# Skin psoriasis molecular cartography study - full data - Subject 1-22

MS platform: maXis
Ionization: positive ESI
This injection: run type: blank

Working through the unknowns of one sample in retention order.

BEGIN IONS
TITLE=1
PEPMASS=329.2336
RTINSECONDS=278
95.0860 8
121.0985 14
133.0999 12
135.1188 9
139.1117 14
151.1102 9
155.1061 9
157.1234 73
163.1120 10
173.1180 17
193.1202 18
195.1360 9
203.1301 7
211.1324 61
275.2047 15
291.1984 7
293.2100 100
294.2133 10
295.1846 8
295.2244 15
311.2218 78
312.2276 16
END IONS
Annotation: Likely formula C18H32O5 ([M+H]+, ion C18H33O5+). Confidence 0.82.
Fragment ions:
95.0860 C7H11+
133.0999 C10H13+
139.1117 C9H15O+
155.1061 C9H15O2+
163.1120 C11H15O+
173.1180 C9H17O3+
211.1324 C12H19O3+
293.2100 C18H29O3+ loss of 2 H2O
311.2218 C18H31O4+ loss of H2O

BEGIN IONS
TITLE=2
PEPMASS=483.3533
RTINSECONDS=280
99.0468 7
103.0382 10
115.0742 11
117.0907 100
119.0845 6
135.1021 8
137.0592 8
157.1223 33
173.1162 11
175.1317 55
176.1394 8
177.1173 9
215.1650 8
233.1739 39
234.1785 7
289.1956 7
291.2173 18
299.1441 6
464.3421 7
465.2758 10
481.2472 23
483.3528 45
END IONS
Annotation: [M+H]+ of C24H50O9, probably PPG (8), CC(O)COC(C)COC(C)COC(C)COC(C)COC(C)COC(C)COC(C)CO. Confidence 0.83.
Fragment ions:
103.0382 C4H7O3+
115.0742 C6H11O2+
117.0907 C6H13O2+
119.0845 C9H11+
135.1021 C6H15O3+
137.0592 C8H9O2+
157.1223 C9H17O2+
173.1162 C9H17O3+
175.1317 C9H19O3+
215.1650 C12H23O3+
233.1739 C12H25O4+
291.2173 C15H31O5+
483.3528 C24H51O9+ (precursor)
Ranked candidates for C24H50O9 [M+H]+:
PPG (8), CC(O)COC(C)COC(C)COC(C)COC(C)COC(C)COC(C)COC(C)CO 0.83
CC(O)COC(C)COC(C)COC(C)COCC(C)OCC(C)OCC(C)OCC(C)O 0.05
not listed 0.12

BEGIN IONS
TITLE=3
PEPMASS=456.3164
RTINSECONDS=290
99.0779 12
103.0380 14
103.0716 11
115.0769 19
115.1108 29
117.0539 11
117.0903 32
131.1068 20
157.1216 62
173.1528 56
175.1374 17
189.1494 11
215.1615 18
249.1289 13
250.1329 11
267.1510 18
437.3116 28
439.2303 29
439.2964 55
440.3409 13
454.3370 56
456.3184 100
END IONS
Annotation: Ion formula probably C21H46NO9+. The call may need more than this one scan.

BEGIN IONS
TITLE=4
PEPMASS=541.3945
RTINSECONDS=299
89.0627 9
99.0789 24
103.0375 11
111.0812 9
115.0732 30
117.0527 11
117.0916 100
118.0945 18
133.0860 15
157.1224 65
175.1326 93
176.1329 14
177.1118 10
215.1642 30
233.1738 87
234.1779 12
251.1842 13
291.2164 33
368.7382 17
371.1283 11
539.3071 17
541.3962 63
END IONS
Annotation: [M+H]+ of C27H56O10, probably PPG (9), CC(O)COC(C)COC(C)COC(C)COC(C)COC(C)COC(C)COC(C)COC(C)CO. Confidence 0.83.
Fragment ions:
111.0812 C7H11O+
117.0916 C6H13O2+
133.0860 C6H13O3+
157.1224 C9H17O2+
175.1326 C9H19O3+
177.1118 C8H17O4+
215.1642 C12H23O3+
233.1738 C12H25O4+
251.1842 C12H27O5+
291.2164 C15H31O5+
541.3962 C27H57O10+ (precursor)
Ranked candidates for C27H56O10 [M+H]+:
PPG (9), CC(O)COC(C)COC(C)COC(C)COC(C)COC(C)COC(C)COC(C)COC(C)CO 0.83
not listed 0.17

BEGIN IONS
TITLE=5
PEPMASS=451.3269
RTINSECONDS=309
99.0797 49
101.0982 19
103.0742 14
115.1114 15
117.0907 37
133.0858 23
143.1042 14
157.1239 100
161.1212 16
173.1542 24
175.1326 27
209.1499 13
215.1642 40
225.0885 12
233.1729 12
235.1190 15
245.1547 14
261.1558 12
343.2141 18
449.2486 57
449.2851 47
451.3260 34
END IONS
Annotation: Low-mass fragments fit 173.1542 C10H21O2+.

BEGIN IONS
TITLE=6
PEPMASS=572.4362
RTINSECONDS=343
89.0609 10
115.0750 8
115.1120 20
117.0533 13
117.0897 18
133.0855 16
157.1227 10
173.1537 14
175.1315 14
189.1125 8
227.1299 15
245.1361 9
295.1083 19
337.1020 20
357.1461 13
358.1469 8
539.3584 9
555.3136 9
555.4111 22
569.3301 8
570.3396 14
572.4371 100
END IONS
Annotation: Precursor loses NH3 to 555.4111. Low-mass fragments fit 157.1227 C9H17O2+, 117.0533 C5H9O3+.

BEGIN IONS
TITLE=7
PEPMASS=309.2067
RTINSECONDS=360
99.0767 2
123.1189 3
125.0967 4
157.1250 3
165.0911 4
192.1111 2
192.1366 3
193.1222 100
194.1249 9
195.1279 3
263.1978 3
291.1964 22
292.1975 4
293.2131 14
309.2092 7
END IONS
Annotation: A weak lead: FA 18:4;O2, C18H28O4, [M+H]+. Confidence 0.54.
Fragment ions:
125.0967 C8H13O+
193.1222 C12H17O2+
291.1964 C18H27O3+ loss of H2O
309.2092 C18H29O4+ (precursor)

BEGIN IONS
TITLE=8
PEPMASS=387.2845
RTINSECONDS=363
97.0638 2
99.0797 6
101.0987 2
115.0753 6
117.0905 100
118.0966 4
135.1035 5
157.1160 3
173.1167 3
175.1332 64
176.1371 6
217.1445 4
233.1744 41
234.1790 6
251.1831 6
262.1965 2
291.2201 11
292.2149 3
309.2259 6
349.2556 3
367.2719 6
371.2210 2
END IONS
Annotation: Formula candidates: C20H39N2O5+ 0.43.

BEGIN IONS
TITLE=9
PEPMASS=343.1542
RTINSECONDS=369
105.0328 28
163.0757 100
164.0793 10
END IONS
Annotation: [M+H]+ of C20H22O5; best candidate, uncertain: Di(propylene glycol) dibenzoate, CC(COCC(C)OC(=O)c1ccccc1)OC(=O)c1ccccc1. Confidence 0.61.
Fragment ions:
105.0328 C7H5O+
163.0757 C10H11O2+
Ranked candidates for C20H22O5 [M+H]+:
Di(propylene glycol) dibenzoate, CC(COCC(C)OC(=O)c1ccccc1)OC(=O)c1ccccc1 0.61
2-(2-benzoyloxypropoxy)propyl benzoate, CC(COC(=O)c1ccccc1)OCC(C)OC(=O)c1ccccc1 0.11
3-(3-benzoyloxypropoxy)propyl benzoate, O=C(OCCCOCCCOC(=O)c1ccccc1)c1ccccc1 0.10
2-(1-benzoyloxypropan-2-yloxy)propyl benzoate, CC(COC(=O)c1ccccc1)OC(C)COC(=O)c1ccccc1 0.09
not listed 0.09

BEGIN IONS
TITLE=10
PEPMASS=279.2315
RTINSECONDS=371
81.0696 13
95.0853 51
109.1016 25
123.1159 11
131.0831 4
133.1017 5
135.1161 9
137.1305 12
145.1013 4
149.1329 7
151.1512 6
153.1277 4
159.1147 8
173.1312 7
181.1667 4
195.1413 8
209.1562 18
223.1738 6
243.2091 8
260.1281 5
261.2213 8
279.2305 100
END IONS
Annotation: Composition C18H31O2+; not identified further. Confidence 1.00.
Fragment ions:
81.0696 C6H9+
95.0853 C7H11+
109.1016 C8H13+
123.1159 C9H15+
133.1017 C10H13+
135.1161 C10H15+
145.1013 C11H13+
149.1329 C11H17+
153.1277 C10H17O+
243.2091 C18H27+ loss of 2 H2O
261.2213 C18H29O+ loss of H2O
279.2305 C18H31O2+ (precursor)

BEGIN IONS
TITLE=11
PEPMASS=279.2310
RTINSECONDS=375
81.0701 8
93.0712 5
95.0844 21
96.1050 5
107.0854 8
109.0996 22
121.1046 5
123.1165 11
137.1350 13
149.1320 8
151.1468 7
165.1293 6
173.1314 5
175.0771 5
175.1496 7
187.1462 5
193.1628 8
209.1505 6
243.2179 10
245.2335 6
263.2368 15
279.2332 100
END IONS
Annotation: Composition C18H31O2+; not identified further.

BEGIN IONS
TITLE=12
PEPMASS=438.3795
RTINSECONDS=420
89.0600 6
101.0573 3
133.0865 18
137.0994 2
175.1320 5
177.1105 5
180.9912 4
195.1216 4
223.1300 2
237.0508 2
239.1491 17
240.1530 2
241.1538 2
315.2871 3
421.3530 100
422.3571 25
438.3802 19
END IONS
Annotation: Ion formula probably C23H52NO6+. The call may need more than this one scan. Confidence 0.53.
Fragment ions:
175.1320 C9H19O3+
195.1216 C8H19O5+
239.1491 C10H23O6+
421.3530 C23H49O6+ loss of NH3
438.3802 C23H52NO6+ (precursor)
Ranked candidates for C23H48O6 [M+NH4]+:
2-[2-[2-[2-(2-tridecoxyethoxy)ethoxy]ethoxy]ethoxy]ethanol, CCCCCCCCCCCCCOCCOCCOCCOCCOCCO 0.12
not listed 0.88

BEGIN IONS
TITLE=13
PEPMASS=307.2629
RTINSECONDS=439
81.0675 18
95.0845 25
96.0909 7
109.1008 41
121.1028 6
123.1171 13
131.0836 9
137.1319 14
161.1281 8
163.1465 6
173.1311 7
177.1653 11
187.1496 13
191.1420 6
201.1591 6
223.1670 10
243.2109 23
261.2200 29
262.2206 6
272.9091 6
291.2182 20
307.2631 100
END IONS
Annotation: A weak lead: FA 18:3 ethyl ester, C20H34O2, [M+H]+.

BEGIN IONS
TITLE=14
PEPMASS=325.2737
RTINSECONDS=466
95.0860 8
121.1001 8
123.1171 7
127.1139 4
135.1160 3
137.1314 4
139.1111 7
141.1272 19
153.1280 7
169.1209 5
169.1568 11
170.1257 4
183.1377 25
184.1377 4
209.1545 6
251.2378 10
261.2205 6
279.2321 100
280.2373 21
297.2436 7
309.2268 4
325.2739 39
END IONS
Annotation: Likely formula C20H36O3 ([M+H]+, ion C20H37O3+). Confidence 0.87.
Fragment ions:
95.0860 C7H11+
121.1001 C9H13+
123.1171 C9H15+
139.1111 C9H15O+
141.1272 C9H17O+
153.1280 C10H17O+
169.1209 C10H17O2+
183.1377 C11H19O2+
209.1545 C13H21O2+
251.2378 C17H31O+ loss of C3H6O2
261.2205 C18H29O+ loss of C2H8O2
279.2321 C18H31O2+ loss of C2H6O
297.2436 C18H33O3+ loss of C2H4
325.2739 C20H37O3+ (precursor)
